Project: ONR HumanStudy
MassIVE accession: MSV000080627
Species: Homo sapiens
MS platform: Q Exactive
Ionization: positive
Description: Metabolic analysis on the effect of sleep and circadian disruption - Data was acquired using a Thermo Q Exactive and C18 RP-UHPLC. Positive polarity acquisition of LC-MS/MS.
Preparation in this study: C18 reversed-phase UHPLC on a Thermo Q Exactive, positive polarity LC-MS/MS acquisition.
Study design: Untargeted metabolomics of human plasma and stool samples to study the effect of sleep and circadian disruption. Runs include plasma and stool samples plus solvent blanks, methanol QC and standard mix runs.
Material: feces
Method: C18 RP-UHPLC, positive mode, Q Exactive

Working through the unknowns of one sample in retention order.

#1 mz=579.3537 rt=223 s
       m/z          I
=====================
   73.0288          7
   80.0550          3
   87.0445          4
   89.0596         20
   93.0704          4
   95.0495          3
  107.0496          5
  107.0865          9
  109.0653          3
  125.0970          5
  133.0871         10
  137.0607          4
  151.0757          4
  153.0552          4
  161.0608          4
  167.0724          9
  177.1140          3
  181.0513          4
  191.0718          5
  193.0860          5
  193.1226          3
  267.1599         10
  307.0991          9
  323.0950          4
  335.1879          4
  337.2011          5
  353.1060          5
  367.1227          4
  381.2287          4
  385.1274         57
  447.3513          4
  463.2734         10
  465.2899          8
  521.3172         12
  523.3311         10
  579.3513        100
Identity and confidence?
Fragments with one fitting formula: 125.0970 C8H13O+, 107.0865 C8H11+, 93.0704 C7H9+, 89.0596 C4H9O2+, 87.0445 C4H7O2+, 73.0288 C3H5O2+. Formula: undetermined. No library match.

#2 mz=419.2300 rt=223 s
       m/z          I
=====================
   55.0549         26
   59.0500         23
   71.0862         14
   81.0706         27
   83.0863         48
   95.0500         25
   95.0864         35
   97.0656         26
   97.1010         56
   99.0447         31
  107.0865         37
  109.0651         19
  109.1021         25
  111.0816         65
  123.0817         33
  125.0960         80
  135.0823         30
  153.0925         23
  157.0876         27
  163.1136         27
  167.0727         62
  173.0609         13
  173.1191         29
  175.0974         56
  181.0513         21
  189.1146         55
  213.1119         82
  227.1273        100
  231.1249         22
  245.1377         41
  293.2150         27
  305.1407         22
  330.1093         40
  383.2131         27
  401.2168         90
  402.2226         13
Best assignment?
Best ion formula, uncertain: C20H35O9+.
Peak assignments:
- 401.2168 = C20H33O8+
- 245.1377 = C12H21O5+
- 227.1273 = C12H19O4+
- 213.1119 = C11H17O4+
- 175.0974 = C8H15O4+
- 173.0609 = C11H9O2+
- 125.0960 = C8H13O+
- 111.0816 = C7H11O+
- 109.1021 = C8H13+
- 109.0651 = C7H9O+
- 107.0865 = C8H11+
- 99.0447 = C5H7O2+
- 97.1010 = C7H13+
- 97.0656 = C6H9O+
- 95.0864 = C7H11+
- 95.0500 = C6H7O+
- 83.0863 = C6H11+
- 81.0706 = C6H9+
- 71.0862 = C5H11+
- 59.0500 = C3H7O+
- 55.0549 = C4H7+

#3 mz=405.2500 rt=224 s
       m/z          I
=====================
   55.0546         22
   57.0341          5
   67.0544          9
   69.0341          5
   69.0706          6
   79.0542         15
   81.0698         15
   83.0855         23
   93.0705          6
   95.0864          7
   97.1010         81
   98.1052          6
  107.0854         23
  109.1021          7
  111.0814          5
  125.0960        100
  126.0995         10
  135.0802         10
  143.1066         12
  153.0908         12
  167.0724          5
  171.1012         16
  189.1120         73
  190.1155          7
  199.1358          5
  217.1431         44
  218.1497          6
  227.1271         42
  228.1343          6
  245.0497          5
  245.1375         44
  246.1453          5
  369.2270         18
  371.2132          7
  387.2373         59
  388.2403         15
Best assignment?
Best ion formula, uncertain: C20H37O8+.
Peak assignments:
- 387.2373 = C20H35O7+
- 369.2270 = C20H33O6+
- 245.1375 = C12H21O5+
- 227.1271 = C12H19O4+
- 217.1431 = C11H21O4+
- 189.1120 = C9H17O4+
- 171.1012 = C9H15O3+
- 153.0908 = C9H13O2+
- 143.1066 = C8H15O2+
- 135.0802 = C9H11O+
- 125.0960 = C8H13O+
- 111.0814 = C7H11O+
- 109.1021 = C8H13+
- 107.0854 = C8H11+
- 97.1010 = C7H13+
- 95.0864 = C7H11+
- 93.0705 = C7H9+
- 83.0855 = C6H11+
- 81.0698 = C6H9+
- 79.0542 = C6H7+
- 69.0706 = C5H9+
- 69.0341 = C4H5O+
- 67.0544 = C5H7+
- 57.0341 = C3H5O+
- 55.0546 = C4H7+

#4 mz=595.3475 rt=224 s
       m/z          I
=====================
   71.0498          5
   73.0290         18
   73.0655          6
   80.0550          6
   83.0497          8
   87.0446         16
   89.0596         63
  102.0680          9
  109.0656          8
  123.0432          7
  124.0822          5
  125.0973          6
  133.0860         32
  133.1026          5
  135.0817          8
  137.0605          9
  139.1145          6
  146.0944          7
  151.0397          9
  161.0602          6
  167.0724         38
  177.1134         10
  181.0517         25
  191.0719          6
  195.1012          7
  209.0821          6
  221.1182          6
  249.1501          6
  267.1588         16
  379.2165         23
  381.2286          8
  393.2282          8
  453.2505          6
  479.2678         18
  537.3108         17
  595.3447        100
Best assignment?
Fragments with one fitting formula: 125.0973 C8H13O+, 109.0656 C7H9O+, 89.0596 C4H9O2+, 87.0446 C4H7O2+, 73.0655 C4H9O+, 73.0290 C3H5O2+, 71.0498 C4H7O+. Formula: undetermined. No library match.

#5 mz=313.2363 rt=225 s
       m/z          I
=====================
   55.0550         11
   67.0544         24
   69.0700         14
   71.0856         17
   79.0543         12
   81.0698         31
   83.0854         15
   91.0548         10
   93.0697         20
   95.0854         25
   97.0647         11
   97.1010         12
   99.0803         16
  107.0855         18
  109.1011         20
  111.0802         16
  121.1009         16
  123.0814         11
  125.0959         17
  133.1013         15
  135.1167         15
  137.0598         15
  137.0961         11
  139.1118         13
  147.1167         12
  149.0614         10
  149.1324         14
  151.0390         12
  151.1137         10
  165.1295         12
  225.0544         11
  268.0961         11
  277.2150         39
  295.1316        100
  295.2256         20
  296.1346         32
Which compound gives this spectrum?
The ion is C18H33O4+. (p = 0.92).
Peak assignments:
- 295.2256 = C18H31O3+
- 277.2150 = C18H29O2+
- 149.1324 = C11H17+
- 147.1167 = C11H15+
- 139.1118 = C9H15O+
- 137.0961 = C9H13O+
- 137.0598 = C8H9O2+
- 135.1167 = C10H15+
- 133.1013 = C10H13+
- 125.0959 = C8H13O+
- 123.0814 = C8H11O+
- 121.1009 = C9H13+
- 111.0802 = C7H11O+
- 109.1011 = C8H13+
- 107.0855 = C8H11+
- 99.0803 = C6H11O+
- 97.1010 = C7H13+
- 97.0647 = C6H9O+
- 95.0854 = C7H11+
- 93.0697 = C7H9+
- 91.0548 = C7H7+
- 83.0854 = C6H11+
- 81.0698 = C6H9+
- 79.0543 = C6H7+
- 71.0856 = C5H11+
- 69.0700 = C5H9+
- 67.0544 = C5H7+
- 55.0550 = C4H7+

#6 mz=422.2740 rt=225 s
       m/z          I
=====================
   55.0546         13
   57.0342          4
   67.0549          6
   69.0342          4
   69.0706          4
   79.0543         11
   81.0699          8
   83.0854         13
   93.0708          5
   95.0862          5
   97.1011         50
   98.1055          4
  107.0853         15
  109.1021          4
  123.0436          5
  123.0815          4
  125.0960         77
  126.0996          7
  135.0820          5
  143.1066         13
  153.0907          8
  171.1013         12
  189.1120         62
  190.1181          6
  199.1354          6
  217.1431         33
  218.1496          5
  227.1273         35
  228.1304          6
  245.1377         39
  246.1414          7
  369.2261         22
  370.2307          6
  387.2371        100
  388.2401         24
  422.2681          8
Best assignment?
Best ion formula, uncertain: C20H40NO8+.
Peak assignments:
- 387.2371 = C20H35O7+
- 369.2261 = C20H33O6+
- 245.1377 = C12H21O5+
- 227.1273 = C12H19O4+
- 217.1431 = C11H21O4+
- 189.1120 = C9H17O4+
- 171.1013 = C9H15O3+
- 153.0907 = C9H13O2+
- 143.1066 = C8H15O2+
- 125.0960 = C8H13O+
- 123.0436 = C7H7O2+
- 109.1021 = C8H13+
- 107.0853 = C8H11+
- 97.1011 = C7H13+
- 95.0862 = C7H11+
- 93.0708 = C7H9+
- 83.0854 = C6H11+
- 81.0699 = C6H9+
- 79.0543 = C6H7+
- 69.0342 = C4H5O+
- 67.0549 = C5H7+
- 57.0342 = C3H5O+
- 55.0546 = C4H7+

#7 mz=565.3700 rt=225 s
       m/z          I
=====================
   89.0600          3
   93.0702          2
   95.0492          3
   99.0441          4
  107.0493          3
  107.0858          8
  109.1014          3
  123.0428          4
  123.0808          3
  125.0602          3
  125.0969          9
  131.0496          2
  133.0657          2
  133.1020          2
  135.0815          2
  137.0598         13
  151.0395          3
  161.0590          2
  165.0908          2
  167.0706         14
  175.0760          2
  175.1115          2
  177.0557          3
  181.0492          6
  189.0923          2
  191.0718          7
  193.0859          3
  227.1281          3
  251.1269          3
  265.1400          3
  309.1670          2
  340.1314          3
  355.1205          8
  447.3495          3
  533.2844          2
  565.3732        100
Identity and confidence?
Fragments with one fitting formula: 135.0815 C9H11O+, 133.1020 C10H13+, 125.0969 C8H13O+, 109.1014 C8H13+, 107.0858 C8H11+, 93.0702 C7H9+, 89.0600 C4H9O2+. Ranked ion formulas (unconfirmed): C27H53N2O10+ 0.09. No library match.

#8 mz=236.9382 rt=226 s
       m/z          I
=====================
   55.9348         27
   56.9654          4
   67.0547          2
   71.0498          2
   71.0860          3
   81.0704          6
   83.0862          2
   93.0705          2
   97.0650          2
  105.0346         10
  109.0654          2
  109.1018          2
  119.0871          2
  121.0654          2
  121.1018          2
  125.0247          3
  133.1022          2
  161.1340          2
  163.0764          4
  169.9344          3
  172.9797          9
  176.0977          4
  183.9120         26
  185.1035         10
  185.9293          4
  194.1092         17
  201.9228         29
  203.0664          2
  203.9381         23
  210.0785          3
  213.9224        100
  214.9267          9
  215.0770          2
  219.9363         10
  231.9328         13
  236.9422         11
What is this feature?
Likely inorganic or metal-containing ion. (p = 0.80)

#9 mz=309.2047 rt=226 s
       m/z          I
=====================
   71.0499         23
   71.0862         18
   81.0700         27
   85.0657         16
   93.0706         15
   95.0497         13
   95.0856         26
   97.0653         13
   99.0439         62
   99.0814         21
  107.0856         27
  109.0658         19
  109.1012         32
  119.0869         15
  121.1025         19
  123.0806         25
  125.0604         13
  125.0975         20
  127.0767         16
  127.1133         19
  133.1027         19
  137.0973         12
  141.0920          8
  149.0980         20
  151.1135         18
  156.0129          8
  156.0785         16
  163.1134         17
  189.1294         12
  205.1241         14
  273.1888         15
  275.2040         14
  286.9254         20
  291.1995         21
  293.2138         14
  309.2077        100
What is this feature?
Best ion formula, uncertain: C18H29O4+. (p = 0.80).
Peak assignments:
- 309.2077 = C18H29O4+ precursor
- 141.0920 = C8H13O2+
- 137.0973 = C9H13O+
- 125.0604 = C7H9O2+
- 123.0806 = C8H11O+
- 109.1012 = C8H13+
- 109.0658 = C7H9O+
- 107.0856 = C8H11+
- 99.0814 = C6H11O+
- 99.0439 = C5H7O2+
- 97.0653 = C6H9O+
- 95.0856 = C7H11+
- 95.0497 = C6H7O+
- 93.0706 = C7H9+
- 85.0657 = C5H9O+
- 81.0700 = C6H9+
- 71.0862 = C5H11+
- 71.0499 = C4H7O+

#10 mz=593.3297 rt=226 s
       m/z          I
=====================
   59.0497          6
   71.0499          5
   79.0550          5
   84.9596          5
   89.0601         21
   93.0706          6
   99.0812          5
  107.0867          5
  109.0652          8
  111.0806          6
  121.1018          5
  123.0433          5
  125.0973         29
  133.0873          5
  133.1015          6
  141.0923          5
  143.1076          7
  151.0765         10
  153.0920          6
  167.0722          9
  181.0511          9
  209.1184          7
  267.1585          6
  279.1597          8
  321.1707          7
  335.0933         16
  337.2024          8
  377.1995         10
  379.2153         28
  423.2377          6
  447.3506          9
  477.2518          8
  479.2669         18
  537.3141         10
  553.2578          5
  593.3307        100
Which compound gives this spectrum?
Best ion formula, uncertain: C33H45N4O6+. Likely class: Tetrapyrroles and derivatives. This scan alone may not settle the call. (p = 0.77).
Possible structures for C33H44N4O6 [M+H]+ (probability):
- CCC1=C(C)C(Cc2[nH]c(C=C3N=C(CC4NC(=O)C(C)C4CC)C(C)=C3CCC(=O)O)c(CCC(=O)O)c2C)NC1=O (in silico) (0.11)
- none of these (0.89)
Peak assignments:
- 593.3307 = C33H45N4O6+ precursor
- 447.3506 = C29H43N4+
- 423.2377 = C24H31N4O3+
- 379.2153 = C22H27N4O2+
- 377.1995 = C22H25N4O2+
- 335.0933 = C20H15O5+
- 209.1184 = C12H17O3+
- 153.0920 = C9H13O2+
- 151.0765 = C9H11O2+
- 143.1076 = C8H15O2+
- 133.1015 = C10H13+
- 123.0433 = C7H7O2+
- 121.1018 = C9H13+
- 111.0806 = C7H11O+
- 109.0652 = C7H9O+
- 107.0867 = C8H11+
- 99.0812 = C6H11O+
- 93.0706 = C7H9+
- 79.0550 = C6H7+
- 71.0499 = C4H7O+
- 59.0497 = C3H7O+

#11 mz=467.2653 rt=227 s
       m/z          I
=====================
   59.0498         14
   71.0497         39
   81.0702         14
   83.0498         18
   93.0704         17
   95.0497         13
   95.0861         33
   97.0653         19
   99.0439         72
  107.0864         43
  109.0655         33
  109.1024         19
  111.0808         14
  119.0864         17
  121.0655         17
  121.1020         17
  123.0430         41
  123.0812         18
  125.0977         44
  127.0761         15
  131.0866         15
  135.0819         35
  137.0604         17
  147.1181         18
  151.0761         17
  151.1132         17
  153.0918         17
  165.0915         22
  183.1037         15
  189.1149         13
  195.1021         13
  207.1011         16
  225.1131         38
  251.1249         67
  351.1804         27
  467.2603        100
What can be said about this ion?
Fragments with one fitting formula: 131.0866 C10H11+, 127.0761 C7H11O2+, 123.0812 C8H11O+, 121.1020 C9H13+, 121.0655 C8H9O+, 119.0864 C9H11+, 109.1024 C8H13+, 109.0655 C7H9O+, 107.0864 C8H11+, 95.0861 C7H11+, 93.0704 C7H9+, 83.0498 C5H7O+, 81.0702 C6H9+, 59.0498 C3H7O+. Formula: undetermined. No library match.

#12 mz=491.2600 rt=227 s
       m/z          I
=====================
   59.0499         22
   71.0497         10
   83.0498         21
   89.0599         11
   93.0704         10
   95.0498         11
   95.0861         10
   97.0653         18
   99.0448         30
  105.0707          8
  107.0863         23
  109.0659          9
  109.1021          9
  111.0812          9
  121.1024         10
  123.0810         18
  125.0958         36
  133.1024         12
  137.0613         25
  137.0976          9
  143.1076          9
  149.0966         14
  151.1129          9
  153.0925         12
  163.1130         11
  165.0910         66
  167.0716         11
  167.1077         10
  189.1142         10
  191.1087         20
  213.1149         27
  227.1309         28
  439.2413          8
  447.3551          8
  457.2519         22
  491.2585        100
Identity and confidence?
Ion C25H40NaO8+, likely [M+Na]+ of C25H40O8; structure open. This scan alone may not settle the call. (p = 0.71).
Peak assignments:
- 491.2585 = C25H40NaO8+ precursor
- 167.1077 = C10H15O2+
- 165.0910 = C10H13O2+
- 151.1129 = C10H15O+
- 149.0966 = C10H13O+
- 143.1076 = C8H15O2+
- 125.0958 = C8H13O+
- 123.0810 = C8H11O+
- 111.0812 = C7H11O+
- 109.1021 = C8H13+
- 109.0659 = C7H9O+
- 107.0863 = C8H11+
- 105.0707 = C8H9+
- 99.0448 = C5H7O2+
- 97.0653 = C6H9O+
- 95.0861 = C7H11+
- 95.0498 = C6H7O+
- 93.0704 = C7H9+
- 89.0599 = C4H9O2+
- 83.0498 = C5H7O+
- 71.0497 = C4H7O+
- 59.0499 = C3H7O+

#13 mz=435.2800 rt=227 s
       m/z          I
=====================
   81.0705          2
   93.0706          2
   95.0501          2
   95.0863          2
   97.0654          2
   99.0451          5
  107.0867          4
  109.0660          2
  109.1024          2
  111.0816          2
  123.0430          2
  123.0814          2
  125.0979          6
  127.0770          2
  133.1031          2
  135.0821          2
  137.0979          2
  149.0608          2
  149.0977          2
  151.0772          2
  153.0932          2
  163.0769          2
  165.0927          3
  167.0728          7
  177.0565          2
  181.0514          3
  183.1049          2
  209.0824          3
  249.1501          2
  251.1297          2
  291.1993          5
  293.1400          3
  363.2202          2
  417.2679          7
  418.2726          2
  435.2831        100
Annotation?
Losses from the precursor: H2O to 417.2679. Fragments with one fitting formula: 123.0814 C8H11O+, 111.0816 C7H11O+, 109.1024 C8H13+, 109.0660 C7H9O+, 107.0867 C8H11+, 99.0451 C5H7O2+, 97.0654 C6H9O+, 95.0863 C7H11+, 95.0501 C6H7O+, 93.0706 C7H9+, 81.0705 C6H9+. Formula: undetermined. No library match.

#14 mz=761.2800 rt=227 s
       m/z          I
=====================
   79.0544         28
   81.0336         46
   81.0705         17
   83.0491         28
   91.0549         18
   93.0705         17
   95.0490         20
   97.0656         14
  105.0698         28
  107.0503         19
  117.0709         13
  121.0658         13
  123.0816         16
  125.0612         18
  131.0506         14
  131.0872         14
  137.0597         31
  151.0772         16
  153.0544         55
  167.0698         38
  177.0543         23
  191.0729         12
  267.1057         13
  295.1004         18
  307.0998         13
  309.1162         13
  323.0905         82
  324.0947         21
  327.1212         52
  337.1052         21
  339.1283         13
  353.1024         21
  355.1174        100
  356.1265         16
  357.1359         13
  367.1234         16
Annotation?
Best ion formula, uncertain: C41H45O14+. This scan alone may not settle the call. (p = 0.77).
Peak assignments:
- 367.1234 = C14H23O11+
- 355.1174 = C20H19O6+
- 353.1024 = C20H17O6+
- 339.1283 = C13H23O10+
- 337.1052 = C20H17O5+
- 327.1212 = C19H19O5+
- 323.0905 = C19H15O5+
- 309.1162 = C12H21O9+
- 307.0998 = C12H19O9+
- 295.1004 = C11H19O9+
- 267.1057 = C10H19O8+
- 177.0543 = C10H9O3+
- 167.0698 = C9H11O3+
- 153.0544 = C8H9O3+
- 137.0597 = C8H9O2+
- 123.0816 = C8H11O+
- 121.0658 = C8H9O+
- 117.0709 = C9H9+
- 107.0503 = C7H7O+
- 105.0698 = C8H9+
- 97.0656 = C6H9O+
- 95.0490 = C6H7O+
- 93.0705 = C7H9+
- 91.0549 = C7H7+
- 83.0491 = C5H7O+
- 81.0705 = C6H9+
- 81.0336 = C5H5O+
- 79.0544 = C6H7+

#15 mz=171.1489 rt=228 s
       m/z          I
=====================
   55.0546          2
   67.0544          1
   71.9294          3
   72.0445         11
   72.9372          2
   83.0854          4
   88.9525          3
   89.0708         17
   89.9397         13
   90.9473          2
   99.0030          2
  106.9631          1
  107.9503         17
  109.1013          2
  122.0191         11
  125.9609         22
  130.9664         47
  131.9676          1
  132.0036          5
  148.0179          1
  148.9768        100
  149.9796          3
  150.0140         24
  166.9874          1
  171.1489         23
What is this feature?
Best ion formula, uncertain: C9H19N2O+. Much of the strong signal is not assigned to this ion.

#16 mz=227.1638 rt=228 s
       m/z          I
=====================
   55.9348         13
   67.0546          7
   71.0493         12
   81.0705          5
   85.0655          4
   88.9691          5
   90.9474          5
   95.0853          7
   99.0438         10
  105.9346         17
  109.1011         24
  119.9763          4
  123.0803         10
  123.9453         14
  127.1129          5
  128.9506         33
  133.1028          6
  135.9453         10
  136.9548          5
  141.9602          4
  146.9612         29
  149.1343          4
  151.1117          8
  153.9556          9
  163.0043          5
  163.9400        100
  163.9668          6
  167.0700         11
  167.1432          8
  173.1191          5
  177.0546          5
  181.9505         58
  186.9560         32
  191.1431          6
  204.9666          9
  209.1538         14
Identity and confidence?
Best ion formula, uncertain: C13H23O3+. Much of the strong signal is not assigned to this ion.
